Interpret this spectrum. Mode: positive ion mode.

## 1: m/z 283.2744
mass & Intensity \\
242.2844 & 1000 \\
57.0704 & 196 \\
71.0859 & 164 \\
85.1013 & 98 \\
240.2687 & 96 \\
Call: Best ion formula, uncertain: C17H35N2O+. Another ion of the same compound would help confirm this. Much of the strong signal is not assigned to this ion. Retention 331 s.

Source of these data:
Organism: Homo sapiens
Mass spectrometer: Q Exactive
Sample: method: C18 positive ESI, Q Exactive; material: urine; extract: methanol; clinical group: healthy
Dataset: Amerindians UrbanizationGradient
MassIVE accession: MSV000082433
